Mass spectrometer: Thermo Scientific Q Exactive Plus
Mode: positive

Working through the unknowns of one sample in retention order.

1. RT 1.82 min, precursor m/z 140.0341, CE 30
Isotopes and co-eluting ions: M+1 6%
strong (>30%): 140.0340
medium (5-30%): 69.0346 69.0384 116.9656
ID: Ion formula probably C6H6NO3+.

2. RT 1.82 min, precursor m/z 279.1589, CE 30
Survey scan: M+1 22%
strong (>30%): 149.0231 [C8H5O3+ (loss of C8H18O)]
medium (5-30%): 57.0704 [C4H9+] 69.0336 [C4H5O+] 167.0334 [C8H7O4+ (loss of C8H16)] 167.0807
weak (<5%): 59.0496 84.0444 87.0439 150.0266 150.0581 213.0854 261.0906
ID: Tentatively MEHP, CCCCC(CC)COC(=O)c1ccccc1C(=O)O or a related isomer (C16H22O4, [M+H]+). Likely class: Benzene and substituted derivatives.
Candidates for C16H22O4 [M+H]+, with the chance of each: MEHP, CCCCC(CC)COC(=O)c1ccccc1C(=O)O (32%); Octyl hydrogen phthalate, CCCCCCCCOC(=O)c1ccccc1C(=O)O (4%); something else (64%)

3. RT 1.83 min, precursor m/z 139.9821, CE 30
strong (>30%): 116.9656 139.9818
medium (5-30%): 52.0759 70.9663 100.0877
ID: Reads as inorganic or metal-containing ion. The spectrum may be mixed.

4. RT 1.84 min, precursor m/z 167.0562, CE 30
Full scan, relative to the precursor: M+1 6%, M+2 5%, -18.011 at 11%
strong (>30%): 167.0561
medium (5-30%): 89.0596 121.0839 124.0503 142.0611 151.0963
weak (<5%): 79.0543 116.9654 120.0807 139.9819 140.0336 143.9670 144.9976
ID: Ion formula probably C6H7N4O2+. This spectrum alone may not be enough to confirm it.

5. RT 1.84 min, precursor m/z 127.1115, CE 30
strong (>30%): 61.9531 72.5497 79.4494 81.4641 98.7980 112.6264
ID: Ion formula probably C8H15O+. This scan alone may not settle the call. Much of the strong signal is not assigned to this ion. The spectrum may be mixed.

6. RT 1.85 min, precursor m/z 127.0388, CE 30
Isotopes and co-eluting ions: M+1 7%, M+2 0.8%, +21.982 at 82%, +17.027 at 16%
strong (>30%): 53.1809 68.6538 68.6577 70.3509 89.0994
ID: Ion formula probably C6H7O3+. Another ion of the same compound would help confirm this. Much of the strong signal is not assigned to this ion.

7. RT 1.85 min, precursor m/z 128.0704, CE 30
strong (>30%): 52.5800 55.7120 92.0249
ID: Ion formula probably C6H10NO2+. This scan alone may not settle the call. Much of the strong signal is not assigned to this ion. The spectrum may be mixed.

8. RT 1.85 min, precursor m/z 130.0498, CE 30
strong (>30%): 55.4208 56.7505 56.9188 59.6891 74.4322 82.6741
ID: Ion formula probably C5H8NO3+. This scan alone may not settle the call. Much of the strong signal is not assigned to this ion. The spectrum may be mixed.

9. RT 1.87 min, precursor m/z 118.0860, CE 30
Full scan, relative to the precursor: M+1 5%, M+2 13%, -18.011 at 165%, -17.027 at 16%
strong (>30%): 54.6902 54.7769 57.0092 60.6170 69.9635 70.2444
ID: Ion formula probably C5H12NO2+. This scan alone may not settle the call. Much of the strong signal is not assigned to this ion.

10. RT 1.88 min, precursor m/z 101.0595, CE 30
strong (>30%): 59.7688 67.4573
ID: Ion formula probably C5H9O2+. This scan alone may not settle the call. Much of the strong signal is not assigned to this ion. The spectrum may be mixed.

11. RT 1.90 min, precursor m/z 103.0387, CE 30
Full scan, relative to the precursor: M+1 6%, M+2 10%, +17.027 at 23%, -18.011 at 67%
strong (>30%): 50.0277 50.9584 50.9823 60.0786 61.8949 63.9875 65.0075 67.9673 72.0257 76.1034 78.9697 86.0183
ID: Ion formula probably C4H7O3+. Much of the strong signal is not assigned to this ion.

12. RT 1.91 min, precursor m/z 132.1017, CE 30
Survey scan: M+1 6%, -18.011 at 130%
strong (>30%): 86.0964 [C5H12N+ (loss of CH2O2)]
medium (5-30%): 77.0810 96.9000 107.0680 113.9515
ID: Likely formula C6H13NO2 ([M+H]+, ion C6H14NO2+).
Candidates for C6H13NO2 [M+H]+, with the chance of each: Isoleucine, CCC(C)C(N)C(=O)O (27%); Leucine, CC(C)CC(N)C(=O)O (6%); something else (67%)

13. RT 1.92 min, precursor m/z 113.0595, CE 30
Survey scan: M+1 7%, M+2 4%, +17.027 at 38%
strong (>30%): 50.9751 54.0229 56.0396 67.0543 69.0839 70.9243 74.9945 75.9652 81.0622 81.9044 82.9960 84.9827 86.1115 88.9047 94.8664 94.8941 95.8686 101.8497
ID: Ion formula probably C6H9O2+. Much of the strong signal is not assigned to this ion.

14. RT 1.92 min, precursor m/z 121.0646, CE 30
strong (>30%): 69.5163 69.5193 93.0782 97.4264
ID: Composition C8H9O+; not identified further. May be an in-source fragment. Much of the strong signal is not assigned to this ion. The spectrum may be mixed.

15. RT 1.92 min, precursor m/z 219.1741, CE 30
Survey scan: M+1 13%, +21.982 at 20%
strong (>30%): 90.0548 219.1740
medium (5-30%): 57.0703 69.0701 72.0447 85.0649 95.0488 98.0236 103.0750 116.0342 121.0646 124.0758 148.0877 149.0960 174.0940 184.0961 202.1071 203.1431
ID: Composition C15H23O+; not identified further. This scan alone may not settle the call. Much of the strong signal is not assigned to this ion.
